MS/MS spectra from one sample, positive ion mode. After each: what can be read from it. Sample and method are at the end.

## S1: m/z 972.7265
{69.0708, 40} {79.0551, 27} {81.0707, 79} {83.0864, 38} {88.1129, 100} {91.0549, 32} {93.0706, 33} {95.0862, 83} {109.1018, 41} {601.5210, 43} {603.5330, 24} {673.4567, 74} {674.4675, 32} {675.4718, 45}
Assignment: Fragments with one fitting formula: 109.1018 C8H13+, 95.0862 C7H11+, 93.0706 C7H9+, 91.0549 C7H7+, 88.1129 C5H14N+, 83.0864 C6H11+, 81.0707 C6H9+, 79.0551 C6H7+, 69.0708 C5H9+. Commonly read as 91.0549 (benzyl or tropylium), though other structures fit. Retention 971 s.

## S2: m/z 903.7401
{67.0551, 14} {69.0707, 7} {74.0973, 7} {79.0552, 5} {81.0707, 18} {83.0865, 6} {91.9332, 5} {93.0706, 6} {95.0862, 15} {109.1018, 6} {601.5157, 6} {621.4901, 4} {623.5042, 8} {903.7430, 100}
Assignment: Likely formula C57H100O6 ([M+Na]+, ion C57H100NaO6+). Confidence 0.90. Retention 972 s.
Annotated peaks: m/z 67.0551 C5H7+; m/z 69.0707 C5H9+; m/z 79.0552 C6H7+; m/z 81.0707 C6H9+; m/z 83.0865 C6H11+; m/z 93.0706 C7H9+; m/z 95.0862 C7H11+; m/z 109.1018 C8H13+; m/z 903.7430 precursor

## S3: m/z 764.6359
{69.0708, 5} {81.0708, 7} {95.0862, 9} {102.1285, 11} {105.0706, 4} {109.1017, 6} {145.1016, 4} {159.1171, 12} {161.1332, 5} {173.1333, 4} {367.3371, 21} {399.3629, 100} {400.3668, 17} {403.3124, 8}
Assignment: Fragments with one fitting formula: 159.1171 C12H15+, 109.1017 C8H13+, 102.1285 C6H16N+, 95.0862 C7H11+, 81.0708 C6H9+. Retention 973 s.

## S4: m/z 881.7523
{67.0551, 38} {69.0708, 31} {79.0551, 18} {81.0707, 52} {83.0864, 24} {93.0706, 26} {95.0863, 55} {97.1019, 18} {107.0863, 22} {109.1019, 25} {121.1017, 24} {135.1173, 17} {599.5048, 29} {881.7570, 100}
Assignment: Tentative composition C55H102NaO6+. This scan alone may not settle the call. Confidence 0.68. Retention 974 s.
Annotated peaks: m/z 67.0551 C5H7+; m/z 69.0708 C5H9+; m/z 79.0551 C6H7+; m/z 81.0707 C6H9+; m/z 83.0864 C6H11+; m/z 93.0706 C7H9+; m/z 95.0863 C7H11+; m/z 97.1019 C7H13+; m/z 107.0863 C8H11+; m/z 109.1019 C8H13+; m/z 121.1017 C9H13+; m/z 135.1173 C10H15+; m/z 881.7570 precursor

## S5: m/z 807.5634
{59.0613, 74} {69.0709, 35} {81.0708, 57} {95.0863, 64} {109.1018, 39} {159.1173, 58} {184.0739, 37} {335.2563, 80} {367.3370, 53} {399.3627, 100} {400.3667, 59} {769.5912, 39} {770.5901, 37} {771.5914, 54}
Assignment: Losses from the precursor: HCl to 771.5914. Fragments with one fitting formula: 159.1173 C12H15+, 109.1018 C8H13+, 95.0863 C7H11+, 81.0708 C6H9+, 69.0709 C5H9+, 59.0613 C2H7N2+. Retention 974 s.

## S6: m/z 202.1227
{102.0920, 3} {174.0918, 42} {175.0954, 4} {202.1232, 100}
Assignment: Tentatively 6-ethoxy-2,4-dimethylquinoline, CCOc1ccc2nc(C)cc(C)c2c1 (C13H15NO, [M+H]+). Confidence 0.66. Retention 976 s.
Annotated peaks: m/z 102.0920 C5H12NO+ loss of C8H4; m/z 174.0918 C11H12NO+ loss of C2H4; m/z 202.1232 precursor
Candidates for C13H15NO [M+H]+, with the chance of each: 6-ethoxy-2,4-dimethylquinoline, CCOc1ccc2nc(C)cc(C)c2c1 (0.66); none of these (0.34)

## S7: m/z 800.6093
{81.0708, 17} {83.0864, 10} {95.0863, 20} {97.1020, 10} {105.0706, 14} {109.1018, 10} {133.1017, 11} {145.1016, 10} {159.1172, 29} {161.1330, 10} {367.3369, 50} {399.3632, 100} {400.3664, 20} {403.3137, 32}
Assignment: Fragments with one fitting formula: 161.1330 C12H17+, 159.1172 C12H15+, 145.1016 C11H13+, 133.1017 C10H13+, 109.1018 C8H13+, 105.0706 C8H9+, 97.1020 C7H13+, 95.0863 C7H11+, 83.0864 C6H11+, 81.0708 C6H9+. Retention 976 s.

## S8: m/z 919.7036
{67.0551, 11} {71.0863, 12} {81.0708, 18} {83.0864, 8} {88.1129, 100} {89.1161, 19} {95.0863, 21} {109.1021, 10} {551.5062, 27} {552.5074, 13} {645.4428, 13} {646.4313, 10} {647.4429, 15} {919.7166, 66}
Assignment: Fragments with one fitting formula: 109.1021 C8H13+, 95.0863 C7H11+, 88.1129 C5H14N+, 83.0864 C6H11+, 81.0708 C6H9+, 71.0863 C5H11+, 67.0551 C5H7+. Retention 977 s.

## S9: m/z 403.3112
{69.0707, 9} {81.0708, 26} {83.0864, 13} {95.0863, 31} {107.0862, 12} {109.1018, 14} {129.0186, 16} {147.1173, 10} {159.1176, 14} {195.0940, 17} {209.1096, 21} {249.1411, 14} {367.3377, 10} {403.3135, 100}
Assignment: Losses from the precursor: HCl to 367.3377. Fragments with one fitting formula: 159.1176 C12H15+, 147.1173 C11H15+, 109.1018 C8H13+, 107.0862 C8H11+, 95.0863 C7H11+, 83.0864 C6H11+, 81.0708 C6H9+, 69.0707 C5H9+. Formula candidates: C28H39N2+ (82% of fragment height); C27H44Cl+ (94% of fragment height). Retention 977 s.

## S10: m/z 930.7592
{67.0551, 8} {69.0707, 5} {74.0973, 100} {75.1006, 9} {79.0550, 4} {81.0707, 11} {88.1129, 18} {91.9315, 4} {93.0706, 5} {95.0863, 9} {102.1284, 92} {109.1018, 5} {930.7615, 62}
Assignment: Tentative composition C59H102NaO6+. The selected precursor is its M+1 isotope peak. Retention 978 s.

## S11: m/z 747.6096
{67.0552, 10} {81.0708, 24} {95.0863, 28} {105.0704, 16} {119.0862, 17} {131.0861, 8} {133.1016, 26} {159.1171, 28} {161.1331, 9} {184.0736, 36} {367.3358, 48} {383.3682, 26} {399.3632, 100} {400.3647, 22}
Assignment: Fragments with one fitting formula: 161.1331 C12H17+, 159.1171 C12H15+, 133.1016 C10H13+, 131.0861 C10H11+, 119.0862 C9H11+, 105.0704 C8H9+, 95.0863 C7H11+, 81.0708 C6H9+, 67.0552 C5H7+. Retention 979 s.

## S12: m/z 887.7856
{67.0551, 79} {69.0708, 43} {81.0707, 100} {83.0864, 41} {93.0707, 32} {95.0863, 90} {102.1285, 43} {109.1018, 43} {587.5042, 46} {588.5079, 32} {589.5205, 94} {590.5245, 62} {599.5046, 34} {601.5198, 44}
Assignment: Ion formula C56H104NO6+; adduct and structure open. Likely class: Glycerolipids. The selected precursor is its M+1 isotope peak. Confidence 0.91. Retention 979 s.

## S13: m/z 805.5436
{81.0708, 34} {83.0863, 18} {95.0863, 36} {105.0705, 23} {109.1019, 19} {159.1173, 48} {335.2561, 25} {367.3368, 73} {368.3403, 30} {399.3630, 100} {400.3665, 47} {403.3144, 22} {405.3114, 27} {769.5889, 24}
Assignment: Fragments with one fitting formula: 159.1173 C12H15+, 109.1019 C8H13+, 105.0705 C8H9+, 95.0863 C7H11+, 83.0863 C6H11+, 81.0708 C6H9+. Retention 979 s.

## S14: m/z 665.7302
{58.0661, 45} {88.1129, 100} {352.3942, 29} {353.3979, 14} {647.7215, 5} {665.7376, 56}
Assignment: Fragments with one fitting formula: 88.1129 C5H14N+, 58.0661 C3H8N+. Formula candidates: C44H93N2O+ (69% of fragment height). Retention 980 s.

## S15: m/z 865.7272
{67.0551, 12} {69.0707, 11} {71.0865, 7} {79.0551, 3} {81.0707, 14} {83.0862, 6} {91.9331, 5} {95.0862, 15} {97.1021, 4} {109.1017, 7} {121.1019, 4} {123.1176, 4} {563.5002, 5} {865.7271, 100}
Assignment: Likely formula C54H98O6 ([M+Na]+, ion C54H98NaO6+). Likely class: Glycerolipids. Confidence 0.93. Retention 980 s.
Annotated peaks: m/z 67.0551 C5H7+; m/z 69.0707 C5H9+; m/z 71.0865 C5H11+; m/z 79.0551 C6H7+; m/z 81.0707 C6H9+; m/z 83.0862 C6H11+; m/z 95.0862 C7H11+; m/z 97.1021 C7H13+; m/z 109.1017 C8H13+; m/z 121.1019 C9H13+; m/z 123.1176 C9H15+; m/z 865.7271 precursor

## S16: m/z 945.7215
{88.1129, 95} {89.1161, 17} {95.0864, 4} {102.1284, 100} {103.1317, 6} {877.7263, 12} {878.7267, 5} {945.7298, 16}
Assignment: Fragments with one fitting formula: 102.1284 C6H16N+, 88.1129 C5H14N+. Retention 981 s.

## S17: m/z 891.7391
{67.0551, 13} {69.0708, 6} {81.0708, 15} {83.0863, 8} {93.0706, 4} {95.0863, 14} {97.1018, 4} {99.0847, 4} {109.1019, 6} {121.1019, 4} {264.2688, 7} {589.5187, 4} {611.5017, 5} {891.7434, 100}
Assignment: Tentative composition C56H100NaO6+. Retention 982 s.
Annotated peaks: m/z 67.0551 C5H7+; m/z 69.0708 C5H9+; m/z 81.0708 C6H9+; m/z 83.0863 C6H11+; m/z 93.0706 C7H9+; m/z 95.0863 C7H11+; m/z 97.1018 C7H13+; m/z 109.1019 C8H13+; m/z 121.1019 C9H13+; m/z 611.5017 C38H68NaO4+; m/z 891.7434 precursor

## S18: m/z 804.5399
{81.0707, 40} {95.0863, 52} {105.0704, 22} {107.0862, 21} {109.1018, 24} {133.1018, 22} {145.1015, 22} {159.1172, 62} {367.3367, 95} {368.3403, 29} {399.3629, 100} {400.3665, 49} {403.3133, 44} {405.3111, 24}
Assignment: Fragments with one fitting formula: 159.1172 C12H15+, 145.1015 C11H13+, 133.1018 C10H13+, 109.1018 C8H13+, 107.0862 C8H11+, 105.0704 C8H9+, 95.0863 C7H11+, 81.0707 C6H9+. Retention 982 s.

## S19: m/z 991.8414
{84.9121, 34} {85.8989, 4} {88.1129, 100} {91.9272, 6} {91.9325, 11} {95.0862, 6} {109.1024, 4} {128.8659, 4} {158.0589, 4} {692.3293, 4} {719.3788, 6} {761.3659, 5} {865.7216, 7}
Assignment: Tentative composition C63H111N2O6+. Another ion of the same compound would help confirm this. Confidence 0.83. Retention 982 s.
Annotated peaks: m/z 88.1129 C5H14N+; m/z 95.0862 C7H11+; m/z 109.1024 C8H13+

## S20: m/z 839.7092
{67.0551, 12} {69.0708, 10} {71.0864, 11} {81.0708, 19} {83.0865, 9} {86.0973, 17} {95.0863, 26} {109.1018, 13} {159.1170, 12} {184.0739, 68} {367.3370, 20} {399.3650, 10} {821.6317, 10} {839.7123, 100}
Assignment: Fragments with one fitting formula: 159.1170 C12H15+, 109.1018 C8H13+, 95.0863 C7H11+, 86.0973 C5H12N+, 83.0865 C6H11+, 81.0708 C6H9+, 71.0864 C5H11+, 69.0708 C5H9+, 67.0551 C5H7+. Retention 983 s.

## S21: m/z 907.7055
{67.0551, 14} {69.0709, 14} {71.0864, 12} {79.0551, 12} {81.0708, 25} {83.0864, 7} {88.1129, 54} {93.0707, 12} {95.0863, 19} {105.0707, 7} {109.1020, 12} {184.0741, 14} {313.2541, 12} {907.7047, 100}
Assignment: Fragments with one fitting formula: 109.1020 C8H13+, 105.0707 C8H9+, 95.0863 C7H11+, 93.0707 C7H9+, 88.1129 C5H14N+, 83.0864 C6H11+, 81.0708 C6H9+, 79.0551 C6H7+, 71.0864 C5H11+, 69.0709 C5H9+, 67.0551 C5H7+. Retention 984 s.

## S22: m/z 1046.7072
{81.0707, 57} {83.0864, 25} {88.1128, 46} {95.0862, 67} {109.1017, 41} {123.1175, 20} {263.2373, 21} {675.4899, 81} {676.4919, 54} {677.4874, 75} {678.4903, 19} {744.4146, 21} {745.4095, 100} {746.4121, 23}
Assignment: Fragments with one fitting formula: 123.1175 C9H15+, 109.1017 C8H13+, 95.0862 C7H11+, 88.1128 C5H14N+, 83.0864 C6H11+, 81.0707 C6H9+. Retention 985 s.

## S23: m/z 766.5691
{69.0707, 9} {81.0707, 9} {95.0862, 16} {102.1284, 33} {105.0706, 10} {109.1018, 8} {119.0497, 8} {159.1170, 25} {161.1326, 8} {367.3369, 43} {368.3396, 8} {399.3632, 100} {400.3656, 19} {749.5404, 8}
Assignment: Fragments with one fitting formula: 161.1326 C12H17+, 159.1170 C12H15+, 109.1018 C8H13+, 105.0706 C8H9+, 102.1284 C6H16N+, 95.0862 C7H11+, 81.0707 C6H9+, 69.0707 C5H9+. Retention 985 s.

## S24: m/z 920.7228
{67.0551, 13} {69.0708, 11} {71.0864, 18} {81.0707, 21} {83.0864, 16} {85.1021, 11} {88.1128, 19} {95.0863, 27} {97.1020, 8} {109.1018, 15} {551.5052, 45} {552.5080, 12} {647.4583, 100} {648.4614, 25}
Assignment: Fragments with one fitting formula: 109.1018 C8H13+, 97.1020 C7H13+, 95.0863 C7H11+, 88.1128 C5H14N+, 85.1021 C6H13+, 83.0864 C6H11+, 81.0707 C6H9+, 71.0864 C5H11+, 69.0708 C5H9+, 67.0551 C5H7+. Retention 986 s.

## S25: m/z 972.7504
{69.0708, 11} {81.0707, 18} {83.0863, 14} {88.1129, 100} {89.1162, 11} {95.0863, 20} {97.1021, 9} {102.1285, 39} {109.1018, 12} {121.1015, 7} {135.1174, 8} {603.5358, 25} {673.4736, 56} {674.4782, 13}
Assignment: Fragments with one fitting formula: 135.1174 C10H15+, 121.1015 C9H13+, 109.1018 C8H13+, 102.1285 C6H16N+, 97.1021 C7H13+, 95.0863 C7H11+, 88.1129 C5H14N+, 83.0863 C6H11+, 81.0707 C6H9+, 69.0708 C5H9+. Retention 987 s.

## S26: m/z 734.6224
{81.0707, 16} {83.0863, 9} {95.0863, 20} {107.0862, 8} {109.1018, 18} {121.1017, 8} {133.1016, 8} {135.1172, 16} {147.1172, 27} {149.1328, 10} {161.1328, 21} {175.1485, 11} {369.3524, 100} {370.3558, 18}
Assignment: Fragments with one fitting formula: 161.1328 C12H17+, 149.1328 C11H17+, 147.1172 C11H15+, 135.1172 C10H15+, 133.1016 C10H13+, 121.1017 C9H13+, 109.1018 C8H13+, 107.0862 C8H11+, 95.0863 C7H11+, 83.0863 C6H11+, 81.0707 C6H9+. Retention 987 s.

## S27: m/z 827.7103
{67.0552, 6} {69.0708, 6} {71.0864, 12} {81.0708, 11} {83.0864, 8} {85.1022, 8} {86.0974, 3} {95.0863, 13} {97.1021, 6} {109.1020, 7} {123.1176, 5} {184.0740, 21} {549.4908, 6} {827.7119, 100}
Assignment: Fragments with one fitting formula: 123.1176 C9H15+, 109.1020 C8H13+, 97.1021 C7H13+, 95.0863 C7H11+, 86.0974 C5H12N+, 85.1022 C6H13+, 83.0864 C6H11+, 81.0708 C6H9+, 71.0864 C5H11+, 69.0708 C5H9+, 67.0552 C5H7+. Retention 988 s.

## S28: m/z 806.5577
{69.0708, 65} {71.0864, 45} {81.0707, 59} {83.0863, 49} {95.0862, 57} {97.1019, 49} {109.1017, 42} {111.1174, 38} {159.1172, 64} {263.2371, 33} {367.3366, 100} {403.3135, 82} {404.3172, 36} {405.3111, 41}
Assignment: Fragments with one fitting formula: 159.1172 C12H15+, 111.1174 C8H15+, 109.1017 C8H13+, 97.1019 C7H13+, 95.0862 C7H11+, 83.0863 C6H11+, 81.0707 C6H9+, 71.0864 C5H11+, 69.0708 C5H9+. Retention 988 s.

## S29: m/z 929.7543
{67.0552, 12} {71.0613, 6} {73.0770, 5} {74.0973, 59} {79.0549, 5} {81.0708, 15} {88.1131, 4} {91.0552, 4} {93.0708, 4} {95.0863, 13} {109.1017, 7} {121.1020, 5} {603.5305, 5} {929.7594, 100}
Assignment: Tentative composition C59H102NaO6+. Retention 989 s.

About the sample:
Sample origin: Homo sapiens
Instrument: Q-Exactive
Study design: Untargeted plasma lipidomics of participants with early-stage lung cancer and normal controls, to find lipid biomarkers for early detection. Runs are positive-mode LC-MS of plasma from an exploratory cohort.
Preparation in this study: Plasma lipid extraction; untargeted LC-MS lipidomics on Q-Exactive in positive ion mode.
Material: plasma
Method: positive mode LC-MS, Q-Exactive
Clinical group: early-stage lung cancer
Data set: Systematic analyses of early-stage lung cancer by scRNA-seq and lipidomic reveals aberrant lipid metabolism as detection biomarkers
